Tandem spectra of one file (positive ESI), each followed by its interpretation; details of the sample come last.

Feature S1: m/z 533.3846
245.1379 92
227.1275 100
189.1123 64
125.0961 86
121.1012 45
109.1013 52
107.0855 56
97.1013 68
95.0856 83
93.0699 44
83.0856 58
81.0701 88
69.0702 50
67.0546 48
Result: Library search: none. Candidate ion formulas, none certain: C32H53O6+ (96% of fragment height); C29H57O6S+ (96% of fragment height). If right, neutral C32H52O6, [M+H]+. If C32H53O6+: assigned ions: 245.1379 C12H21O5+, 227.1275 C12H19O4+, 189.1123 C9H17O4+, 125.0961 C8H13O+, 109.1013 C8H13+, 107.0855 C8H11+, 97.1013 C7H13+, 95.0856 C7H11+, 93.0699 C7H9+, 83.0856 C6H11+, 81.0701 C6H9+, 69.0702 C5H9+, 67.0546 C5H7+. RT 5.3 min.

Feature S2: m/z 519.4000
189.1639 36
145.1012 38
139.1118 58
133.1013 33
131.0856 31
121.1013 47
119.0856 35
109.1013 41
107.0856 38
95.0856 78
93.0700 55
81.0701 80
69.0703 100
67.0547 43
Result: Ion C32H55O5+, likely [M+H]+ of C32H54O5; structure open. (p = 0.73). RT 5.4 min.
Assigned peaks: 189.1639 = C14H21+; 145.1012 = C11H13+; 139.1118 = C9H15O+; 133.1013 = C10H13+; 131.0856 = C10H11+; 119.0856 = C9H11+; 109.1013 = C8H13+; 107.0856 = C8H11+; 95.0856 = C7H11+; 93.0700 = C7H9+; 81.0701 = C6H9+; 69.0703 = C5H9+; 67.0547 = C5H7+

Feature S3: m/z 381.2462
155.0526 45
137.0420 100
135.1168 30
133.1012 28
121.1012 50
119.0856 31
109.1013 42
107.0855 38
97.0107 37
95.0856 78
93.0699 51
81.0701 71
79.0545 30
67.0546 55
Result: Ion formula probably C22H37O3S+. (p = 0.70). RT 5.3 min.
Assigned peaks: 155.0526 = C8H11OS+; 137.0420 = C8H9S+; 135.1168 = C10H15+; 133.1012 = C10H13+; 119.0856 = C9H11+; 109.1013 = C8H13+; 107.0855 = C8H11+; 97.0107 = C5H5S+; 95.0856 = C7H11+; 93.0699 = C7H9+; 81.0701 = C6H9+; 79.0545 = C6H7+; 67.0546 = C5H7+

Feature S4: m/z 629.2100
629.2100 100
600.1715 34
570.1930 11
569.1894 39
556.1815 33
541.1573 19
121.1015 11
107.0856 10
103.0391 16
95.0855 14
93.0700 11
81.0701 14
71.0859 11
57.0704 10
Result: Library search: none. Candidate ion formulas, none certain: C28H37O16+ (100% of fragment height). Neutral losses: C2H4O2 to 569.1894. Small ions: 107.0856 C8H11+, 103.0391 C4H7O3+, 95.0855 C7H11+, 93.0700 C7H9+, 81.0701 C6H9+, 71.0859 C5H11+, 57.0704 C4H9+. RT 5.5 min.

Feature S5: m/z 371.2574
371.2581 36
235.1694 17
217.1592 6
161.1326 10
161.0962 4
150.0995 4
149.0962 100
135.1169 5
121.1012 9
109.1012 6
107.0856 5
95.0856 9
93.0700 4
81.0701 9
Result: [M+H]+ of C24H34O3, probably 3-oxochola-4,6-dien-24-oate, CC(CCC(=O)O)C1CCC2C3C=CC4=CC(=O)CCC4(C)C3CCC12C. Class: Steroids and steroid derivatives. (p = 0.86). RT 5.2 min.
Assigned peaks: 371.2581 = C24H35O3+ (precursor); 235.1694 = C15H23O2+; 217.1592 = C15H21O+; 161.1326 = C12H17+; 161.0962 = C11H13O+; 149.0962 = C10H13O+; 135.1169 = C10H15+; 109.1012 = C8H13+; 107.0856 = C8H11+; 95.0856 = C7H11+; 93.0700 = C7H9+; 81.0701 = C6H9+
Structure candidates for C24H34O3 [M+H]+, most likely first: 3-oxochola-4,6-dien-24-oate, CC(CCC(=O)O)C1CCC2C3C=CC4=CC(=O)CCC4(C)C3CCC12C: 0.86; none of these: 0.14

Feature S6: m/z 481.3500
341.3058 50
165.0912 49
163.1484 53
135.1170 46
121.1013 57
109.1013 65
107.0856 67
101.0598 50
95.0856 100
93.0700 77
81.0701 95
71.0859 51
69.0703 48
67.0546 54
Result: Ion formula probably C28H49O6+. (p = 0.89). RT 5.4 min.
Assigned peaks: 341.3058 = C21H41O3+; 165.0912 = C10H13O2+; 163.1484 = C12H19+; 135.1170 = C10H15+; 109.1013 = C8H13+; 107.0856 = C8H11+; 101.0598 = C5H9O2+; 95.0856 = C7H11+; 93.0700 = C7H9+; 81.0701 = C6H9+; 71.0859 = C5H11+; 69.0703 = C5H9+; 67.0546 = C5H7+

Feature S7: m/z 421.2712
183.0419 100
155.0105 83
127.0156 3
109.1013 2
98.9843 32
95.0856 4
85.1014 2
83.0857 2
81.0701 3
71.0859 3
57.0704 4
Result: Ion formula probably C21H42O6P+. (p = 0.58). RT 5.5 min.
Assigned peaks: 183.0419 = C5H12O5P+; 155.0105 = C3H8O5P+; 98.9843 = H4O4P+

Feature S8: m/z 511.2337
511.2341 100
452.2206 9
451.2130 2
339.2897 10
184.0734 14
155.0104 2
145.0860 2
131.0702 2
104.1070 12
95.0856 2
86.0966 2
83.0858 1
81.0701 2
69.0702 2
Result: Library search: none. No formula scored well. Neutral losses: C2H4O2 to 451.2130. Small ions: 104.1070 C5H14NO+, 95.0856 C7H11+, 86.0966 C5H12N+, 83.0858 C6H11+, 81.0701 C6H9+, 69.0702 C5H9+. Possible markers: 104.1070 (choline). RT 5.3 min.

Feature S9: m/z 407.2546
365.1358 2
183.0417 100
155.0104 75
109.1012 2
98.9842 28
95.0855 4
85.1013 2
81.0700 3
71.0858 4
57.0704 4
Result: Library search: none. Candidate ion formulas, none certain: C20H40O6P+ (91% of fragment height). If right, neutral C20H39O6P, [M+H]+. If C20H40O6P+: fragment formulas: 183.0417 C5H12O5P+, 155.0104 C3H8O5P+, 98.9842 H4O4P+, 95.0855 C7H11+. RT 5.3 min.

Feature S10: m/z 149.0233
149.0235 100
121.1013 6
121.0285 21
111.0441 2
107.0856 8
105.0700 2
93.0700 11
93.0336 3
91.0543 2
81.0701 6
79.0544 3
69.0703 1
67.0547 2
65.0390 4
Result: Composition C8H5O3+; not identified further. RT 5.4 min.

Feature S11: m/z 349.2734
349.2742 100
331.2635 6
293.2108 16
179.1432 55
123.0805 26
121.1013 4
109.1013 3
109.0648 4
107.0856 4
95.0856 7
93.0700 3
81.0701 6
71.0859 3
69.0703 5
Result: [M+H]+ of C22H36O3; a weak lead is 12,15-Epoxy-13,14-dimethyleicosa-10,12,14-trienoic acid, CCCCCc1oc(C=CCCCCCCCCC(=O)O)c(C)c1C or something close to it. (p = 0.53). RT 5.4 min.
Assigned peaks: 349.2742 = C22H37O3+ (precursor); 331.2635 = C22H35O2+ (loss of H2O); 293.2108 = C18H29O3+ (loss of C4H8); 179.1432 = C12H19O+; 123.0805 = C8H11O+; 109.1013 = C8H13+; 109.0648 = C7H9O+; 107.0856 = C8H11+; 95.0856 = C7H11+; 93.0700 = C7H9+; 81.0701 = C6H9+; 71.0859 = C5H11+; 69.0703 = C5H9+
Structure candidates for C22H36O3 [M+H]+, most likely first: 12,15-Epoxy-13,14-dimethyleicosa-10,12,14-trienoic acid, CCCCCc1oc(C=CCCCCCCCCC(=O)O)c(C)c1C: 0.53; none of these: 0.47

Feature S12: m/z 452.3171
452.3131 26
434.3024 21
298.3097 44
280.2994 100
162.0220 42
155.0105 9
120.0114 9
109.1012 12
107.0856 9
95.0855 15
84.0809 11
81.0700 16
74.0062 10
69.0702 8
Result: A weak lead: LPE O-17:1, C22H46NO6P, [M+H]+. (p = 0.65). RT 5.3 min.
Assigned peaks: 452.3131 = C22H47NO6P+ (precursor); 434.3024 = C22H45NO5P+ (loss of H2O); 298.3097 = C19H40NO+; 280.2994 = C19H38N+; 155.0105 = C3H8O5P+; 109.1012 = C8H13+; 107.0856 = C8H11+; 95.0855 = C7H11+; 84.0809 = C5H10N+; 81.0700 = C6H9+; 69.0702 = C5H9+

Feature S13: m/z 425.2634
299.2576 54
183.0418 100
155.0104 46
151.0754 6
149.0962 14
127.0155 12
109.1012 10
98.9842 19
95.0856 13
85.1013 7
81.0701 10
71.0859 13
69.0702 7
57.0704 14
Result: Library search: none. No formula scored well. Small ions: 109.1012 C8H13+, 95.0856 C7H11+, 85.1013 C6H13+, 81.0701 C6H9+, 71.0859 C5H11+, 69.0702 C5H9+, 57.0704 C4H9+. RT 5.3 min.

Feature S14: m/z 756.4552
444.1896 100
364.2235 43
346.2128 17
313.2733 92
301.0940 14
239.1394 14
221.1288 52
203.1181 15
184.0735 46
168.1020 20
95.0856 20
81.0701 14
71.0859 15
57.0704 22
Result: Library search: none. No formula scored well. Small ions: 95.0856 C7H11+, 81.0701 C6H9+, 71.0859 C5H11+, 57.0704 C4H9+. RT 5.4 min.

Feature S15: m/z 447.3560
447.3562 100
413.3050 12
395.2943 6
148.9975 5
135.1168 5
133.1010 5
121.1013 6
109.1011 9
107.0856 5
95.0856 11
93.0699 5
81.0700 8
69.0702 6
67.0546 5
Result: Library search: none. Candidate ion formulas, none certain: C27H47N2O3+ (88% of fragment height). Small ions: 135.1168 C10H15+, 133.1010 C10H13+, 109.1011 C8H13+, 107.0856 C8H11+, 95.0856 C7H11+, 93.0699 C7H9+, 81.0700 C6H9+, 69.0702 C5H9+, 67.0546 C5H7+. RT 5.3 min.

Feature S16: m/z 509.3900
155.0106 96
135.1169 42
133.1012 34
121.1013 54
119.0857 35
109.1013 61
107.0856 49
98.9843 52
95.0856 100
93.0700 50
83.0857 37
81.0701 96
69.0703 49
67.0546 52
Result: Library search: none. No formula scored well. Small ions: 135.1169 C10H15+, 133.1012 C10H13+, 119.0857 C9H11+, 109.1013 C8H13+, 107.0856 C8H11+, 95.0856 C7H11+, 93.0700 C7H9+, 83.0857 C6H11+, 81.0701 C6H9+, 69.0703 C5H9+, 67.0546 C5H7+. RT 5.4 min.

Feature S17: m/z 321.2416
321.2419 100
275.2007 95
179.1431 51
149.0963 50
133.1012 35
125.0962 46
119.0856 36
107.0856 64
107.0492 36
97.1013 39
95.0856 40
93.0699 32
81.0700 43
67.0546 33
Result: A weak lead: FA 18:4;O ethyl ester, C20H32O3, [M+H]+. (p = 0.67). RT 5.2 min.
Assigned peaks: 321.2419 = C20H33O3+ (precursor); 275.2007 = C18H27O2+ (loss of C2H6O); 179.1431 = C12H19O+; 149.0963 = C10H13O+; 133.1012 = C10H13+; 125.0962 = C8H13O+; 119.0856 = C9H11+; 107.0856 = C8H11+; 107.0492 = C7H7O+; 97.1013 = C7H13+; 95.0856 = C7H11+; 93.0699 = C7H9+; 81.0700 = C6H9+; 67.0546 = C5H7+

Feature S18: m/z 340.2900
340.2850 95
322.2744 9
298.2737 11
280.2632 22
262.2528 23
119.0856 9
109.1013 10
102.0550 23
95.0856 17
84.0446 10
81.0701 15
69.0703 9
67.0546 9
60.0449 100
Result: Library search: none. No formula scored well. Small ions: 119.0856 C9H11+, 109.1013 C8H13+, 102.0550 C4H8NO2+, 95.0856 C7H11+, 84.0446 C4H6NO+, 81.0701 C6H9+, 69.0703 C5H9+, 67.0546 C5H7+, 60.0449 C2H6NO+. RT 5.4 min.

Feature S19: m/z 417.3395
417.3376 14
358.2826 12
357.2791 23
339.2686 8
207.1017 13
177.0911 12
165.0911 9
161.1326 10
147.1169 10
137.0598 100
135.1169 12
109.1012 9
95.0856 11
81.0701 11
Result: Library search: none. Candidate ion formulas, none certain: C24H49O3S+ (84% of fragment height). Small ions: 161.1326 C12H17+, 147.1169 C11H15+, 135.1169 C10H15+, 109.1012 C8H13+, 95.0856 C7H11+, 81.0701 C6H9+. RT 5.4 min.

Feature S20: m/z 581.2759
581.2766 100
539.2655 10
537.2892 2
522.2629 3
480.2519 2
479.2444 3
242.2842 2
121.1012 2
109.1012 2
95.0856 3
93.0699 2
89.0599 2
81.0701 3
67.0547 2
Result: Ion formula probably C34H37N4O5+. (p = 0.55). RT 5.4 min.
Assigned peaks: 581.2766 = C34H37N4O5+ (precursor); 539.2655 = C32H35N4O4+ (loss of C2H2O); 537.2892 = C33H37N4O3+ (loss of CO2); 479.2444 = C30H31N4O2+; 109.1012 = C8H13+; 95.0856 = C7H11+; 93.0699 = C7H9+; 81.0701 = C6H9+; 67.0547 = C5H7+

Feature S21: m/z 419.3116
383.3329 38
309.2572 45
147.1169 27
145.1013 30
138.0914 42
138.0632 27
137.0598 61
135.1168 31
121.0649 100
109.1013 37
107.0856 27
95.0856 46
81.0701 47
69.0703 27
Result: Ion formula probably C24H44NaO4+. Another ion of the same compound would help confirm this. (p = 0.73). RT 5.4 min.
Assigned peaks: 147.1169 = C11H15+; 145.1013 = C11H13+; 137.0598 = C8H9O2+; 135.1168 = C10H15+; 121.0649 = C8H9O+; 109.1013 = C8H13+; 107.0856 = C8H11+; 95.0856 = C7H11+; 81.0701 = C6H9+; 69.0703 = C5H9+

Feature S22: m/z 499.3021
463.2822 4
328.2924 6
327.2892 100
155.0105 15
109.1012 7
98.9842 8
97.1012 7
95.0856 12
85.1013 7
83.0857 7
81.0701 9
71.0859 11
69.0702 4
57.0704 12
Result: A weak lead: LPG 17:0, C23H47O9P, [M+H]+. (p = 0.66). RT 5.3 min.
Assigned peaks: 463.2822 = C23H44O7P+ (loss of 2 H2O); 327.2892 = C20H39O3+; 155.0105 = C3H8O5P+; 109.1012 = C8H13+; 98.9842 = H4O4P+; 97.1012 = C7H13+; 95.0856 = C7H11+; 85.1013 = C6H13+; 83.0857 = C6H11+; 81.0701 = C6H9+; 71.0859 = C5H11+; 69.0702 = C5H9+; 57.0704 = C4H9+

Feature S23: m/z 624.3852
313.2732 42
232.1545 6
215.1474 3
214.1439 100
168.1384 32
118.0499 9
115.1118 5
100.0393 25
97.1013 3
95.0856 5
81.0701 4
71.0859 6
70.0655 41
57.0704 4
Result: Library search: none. Candidate ion formulas, none certain: C30H59NO10P+ (94% of fragment height); C32H54N3O9+ (92% of fragment height). Small ions: 118.0499 C4H8NO3+, 100.0393 C4H6NO2+, 95.0856 C7H11+, 71.0859 C5H11+, 70.0655 C4H8N+. Possible markers: 70.0655 (proline immonium). RT 5.4 min.

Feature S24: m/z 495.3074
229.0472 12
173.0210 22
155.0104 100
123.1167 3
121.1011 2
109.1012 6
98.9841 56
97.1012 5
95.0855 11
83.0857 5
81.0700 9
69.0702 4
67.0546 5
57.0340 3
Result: Ion C24H48O8P+, likely [M+H]+ of C24H47O8P; structure open. Class: Glycerophospholipids. (p = 0.99). RT 5.3 min.
Assigned peaks: 229.0472 = C6H14O7P+; 173.0210 = C3H10O6P+; 155.0104 = C3H8O5P+; 109.1012 = C8H13+; 98.9841 = H4O4P+; 97.1012 = C7H13+; 95.0855 = C7H11+; 83.0857 = C6H11+; 81.0700 = C6H9+; 69.0702 = C5H9+; 67.0546 = C5H7+

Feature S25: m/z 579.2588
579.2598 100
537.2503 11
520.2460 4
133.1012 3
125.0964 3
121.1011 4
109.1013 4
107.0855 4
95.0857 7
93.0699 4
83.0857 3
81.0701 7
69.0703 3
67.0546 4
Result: Ion C34H35N4O5+, likely [M+H]+ of C34H34N4O5; structure open. This scan alone may not settle the call. (p = 0.71). RT 5.5 min.
Assigned peaks: 579.2598 = C34H35N4O5+ (precursor); 537.2503 = C32H33N4O4+ (loss of C2H2O); 133.1012 = C10H13+; 125.0964 = C8H13O+; 109.1013 = C8H13+; 107.0855 = C8H11+; 95.0857 = C7H11+; 93.0699 = C7H9+; 83.0857 = C6H11+; 81.0701 = C6H9+; 69.0703 = C5H9+; 67.0546 = C5H7+

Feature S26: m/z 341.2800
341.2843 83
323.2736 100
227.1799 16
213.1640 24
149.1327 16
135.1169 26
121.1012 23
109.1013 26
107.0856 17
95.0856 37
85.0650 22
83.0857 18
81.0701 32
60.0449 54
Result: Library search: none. No formula scored well. Small ions: 149.1327 C11H17+, 135.1169 C10H15+, 109.1013 C8H13+, 107.0856 C8H11+, 95.0856 C7H11+, 83.0857 C6H11+, 81.0701 C6H9+, 60.0449 C2H6NO+. RT 5.4 min.

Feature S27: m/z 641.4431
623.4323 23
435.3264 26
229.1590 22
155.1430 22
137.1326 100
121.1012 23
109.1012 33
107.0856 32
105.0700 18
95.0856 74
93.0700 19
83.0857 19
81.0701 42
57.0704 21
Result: Ion formula probably C39H61O7+. Another ion of the same compound would help confirm this. (p = 0.85). RT 5.2 min.
Assigned peaks: 623.4323 = C39H59O6+ (loss of H2O); 435.3264 = C30H43O2+; 229.1590 = C16H21O+; 155.1430 = C10H19O+; 137.1326 = C10H17+; 109.1012 = C8H13+; 107.0856 = C8H11+; 105.0700 = C8H9+; 95.0856 = C7H11+; 93.0700 = C7H9+; 83.0857 = C6H11+; 81.0701 = C6H9+; 57.0704 = C4H9+

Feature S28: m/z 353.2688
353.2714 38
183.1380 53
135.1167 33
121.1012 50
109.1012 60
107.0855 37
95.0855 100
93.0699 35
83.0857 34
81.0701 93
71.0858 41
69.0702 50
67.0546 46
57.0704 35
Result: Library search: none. No formula scored well. Small ions: 135.1167 C10H15+, 109.1012 C8H13+, 107.0855 C8H11+, 95.0855 C7H11+, 93.0699 C7H9+, 83.0857 C6H11+, 81.0701 C6H9+, 71.0858 C5H11+, 69.0702 C5H9+, 67.0546 C5H7+, 57.0704 C4H9+. RT 5.2 min.

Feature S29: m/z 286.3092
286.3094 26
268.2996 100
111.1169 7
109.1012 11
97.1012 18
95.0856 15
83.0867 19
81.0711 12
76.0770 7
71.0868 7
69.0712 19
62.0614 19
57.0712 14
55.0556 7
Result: Ion C18H40NO+, likely [M+H]+ of C18H39NO; structure open. (p = 0.82). RT 5.3 min.
Assigned peaks: 286.3094 = C18H40NO+ (precursor); 268.2996 = C18H38N+ (loss of H2O); 111.1169 = C8H15+; 109.1012 = C8H13+; 97.1012 = C7H13+; 95.0856 = C7H11+
Structure candidates for C18H39NO [M+H]+, most likely first: 1-(pentadecylamino)propan-2-ol, CCCCCCCCCCCCCCCNCC(C)O: 0.10; none of these: 0.90

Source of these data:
Species: Homo sapiens
Mass spectrometer: Q Exactive
Extract: ethanol-water (9:1)
Material: feces
Clinical group: healthy
Method: C18 positive ESI, Q Exactive
Project: Amerindians UrbanizationGradient
MassIVE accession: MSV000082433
